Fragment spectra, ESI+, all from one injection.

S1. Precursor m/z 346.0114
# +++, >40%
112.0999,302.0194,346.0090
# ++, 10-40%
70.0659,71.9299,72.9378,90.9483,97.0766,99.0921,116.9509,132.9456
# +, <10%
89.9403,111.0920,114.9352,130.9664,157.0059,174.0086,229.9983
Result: Likely iron adduct ion: FeC10H14N2O8+. Estimated probability 0.67. Elutes at 2 s.

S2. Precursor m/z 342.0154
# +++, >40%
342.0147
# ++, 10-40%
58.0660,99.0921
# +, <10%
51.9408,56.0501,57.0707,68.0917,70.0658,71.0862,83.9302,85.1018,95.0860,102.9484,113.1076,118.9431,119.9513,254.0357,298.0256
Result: Neutral losses: CO2 to 298.0256. By mass alone: 113.1076 C6H13N2+, 99.0921 C5H11N2+, 95.0860 C7H11+, 85.1018 C6H13+, 71.0862 C5H11+, 70.0658 C4H8N+, 56.0501 C3H6N+. Commonly read as 70.0658 (proline immonium), though other structures fit. Formula: undetermined. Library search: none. Elutes at 2 s.

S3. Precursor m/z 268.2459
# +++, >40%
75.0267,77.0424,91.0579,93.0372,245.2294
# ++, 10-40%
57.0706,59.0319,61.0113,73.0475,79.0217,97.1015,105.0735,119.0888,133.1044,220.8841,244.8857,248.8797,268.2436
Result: By mass alone: 57.0706 C4H9+. Formula: undetermined. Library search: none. Elutes at 2 s.

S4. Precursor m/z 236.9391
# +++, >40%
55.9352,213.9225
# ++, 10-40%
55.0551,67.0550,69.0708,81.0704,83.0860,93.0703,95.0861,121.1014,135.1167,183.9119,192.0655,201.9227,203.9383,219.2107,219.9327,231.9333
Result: Reads as inorganic or metal-containing ion. This scan alone may not settle the call. Estimated probability 0.78. Elutes at 3 s.

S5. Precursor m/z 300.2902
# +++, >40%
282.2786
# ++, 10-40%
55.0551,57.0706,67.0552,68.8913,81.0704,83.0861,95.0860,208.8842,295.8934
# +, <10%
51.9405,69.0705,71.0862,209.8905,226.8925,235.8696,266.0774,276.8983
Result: Ion formula C18H38NO2+; adduct and structure open. Elutes at 3 s.

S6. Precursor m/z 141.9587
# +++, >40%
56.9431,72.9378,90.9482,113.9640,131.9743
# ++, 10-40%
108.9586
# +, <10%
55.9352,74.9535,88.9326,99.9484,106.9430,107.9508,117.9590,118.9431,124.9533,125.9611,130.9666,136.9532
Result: Reads as inorganic or metal-containing ion. Estimated probability 0.80. Elutes at 4 s.

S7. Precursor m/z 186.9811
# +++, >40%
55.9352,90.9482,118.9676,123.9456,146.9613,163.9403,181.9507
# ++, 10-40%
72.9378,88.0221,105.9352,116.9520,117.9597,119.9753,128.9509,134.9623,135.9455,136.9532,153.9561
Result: Reads as inorganic or metal-containing ion. Estimated probability 0.80. Elutes at 4 s.

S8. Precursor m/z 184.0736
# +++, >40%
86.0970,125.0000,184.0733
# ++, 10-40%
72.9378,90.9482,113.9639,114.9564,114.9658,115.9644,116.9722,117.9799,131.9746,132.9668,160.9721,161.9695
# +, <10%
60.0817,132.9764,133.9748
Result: Ion formula C5H15NO4P+; adduct and structure open. Much of the strong signal is not assigned to this ion. Elutes at 4 s.

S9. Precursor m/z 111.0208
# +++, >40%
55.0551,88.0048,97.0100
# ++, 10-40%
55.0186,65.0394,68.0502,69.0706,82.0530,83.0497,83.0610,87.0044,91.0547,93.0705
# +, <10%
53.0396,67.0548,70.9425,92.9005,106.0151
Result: By mass alone: 55.0186 C3H3O+. Formula: undetermined. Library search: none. Elutes at 4 s.

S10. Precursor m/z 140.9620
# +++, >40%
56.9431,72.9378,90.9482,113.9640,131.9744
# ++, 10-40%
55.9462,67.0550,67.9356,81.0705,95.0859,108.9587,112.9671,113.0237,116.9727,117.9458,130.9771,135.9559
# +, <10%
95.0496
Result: Reads as inorganic or metal-containing ion. Estimated probability 0.80. Elutes at 5 s.

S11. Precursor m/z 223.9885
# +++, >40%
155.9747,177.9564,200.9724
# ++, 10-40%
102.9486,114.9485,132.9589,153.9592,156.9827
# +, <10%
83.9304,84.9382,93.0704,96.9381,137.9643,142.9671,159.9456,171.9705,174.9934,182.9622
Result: Reads as inorganic or metal-containing ion. Estimated probability 0.80. Elutes at 5 s.

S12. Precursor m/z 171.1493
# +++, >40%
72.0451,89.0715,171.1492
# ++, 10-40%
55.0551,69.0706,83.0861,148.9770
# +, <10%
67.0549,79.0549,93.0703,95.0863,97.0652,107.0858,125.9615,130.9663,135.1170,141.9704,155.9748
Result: Ion C9H19N2O+, likely [M+H]+ of C9H18N2O; structure open. Estimated probability 0.87. Elutes at 6 s.
Chance of each structure for C9H18N2O [M+H]+: 0.47 3-Cyclohexyl-1,1-dimethylurea, CN(C)C(=O)NC1CCCCC1 | 0.53 other
Assigned peaks: 171.1492: C9H19N2O+ precursor | 107.0858: C8H11+ (loss of CH8N2O) | 97.0652: C6H9O+ (loss of C3H10N2) | 95.0863: C7H11+ (loss of C2H8N2O) | 93.0703: C7H9+ (loss of C2H10N2O) | 89.0715: C3H9N2O+ (loss of C6H10) | 83.0861: C6H11+ (loss of C3H8N2O) | 79.0549: C6H7+ (loss of C3H12N2O) | 72.0451: C3H6NO+ (loss of C6H13N) | 69.0706: C5H9+ | 67.0549: C5H7+ | 55.0551: C4H7+

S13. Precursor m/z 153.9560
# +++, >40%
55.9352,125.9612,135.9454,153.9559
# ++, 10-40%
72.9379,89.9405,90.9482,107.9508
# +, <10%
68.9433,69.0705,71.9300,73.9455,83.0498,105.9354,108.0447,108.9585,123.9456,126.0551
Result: Likely iron adduct ion: FeC2H5NO2Na+. Estimated probability 0.97. Elutes at 7 s.

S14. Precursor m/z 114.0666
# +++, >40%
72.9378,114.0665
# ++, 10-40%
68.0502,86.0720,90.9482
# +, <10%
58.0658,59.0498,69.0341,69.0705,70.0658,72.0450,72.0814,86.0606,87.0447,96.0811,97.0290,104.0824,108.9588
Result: Best ion formula, uncertain: C4H8N3O+. Elutes at 8 s.

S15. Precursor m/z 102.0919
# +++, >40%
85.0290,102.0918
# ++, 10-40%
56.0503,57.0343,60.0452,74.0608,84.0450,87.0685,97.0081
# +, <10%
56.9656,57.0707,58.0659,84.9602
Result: Best ion formula, uncertain: C5H12NO+. Elutes at 8 s.

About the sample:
Organism: Homo sapiens
Study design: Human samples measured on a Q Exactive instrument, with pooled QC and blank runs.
Run details: method: Q Exactive
Study: data grenoble-08-06-2020-blabla
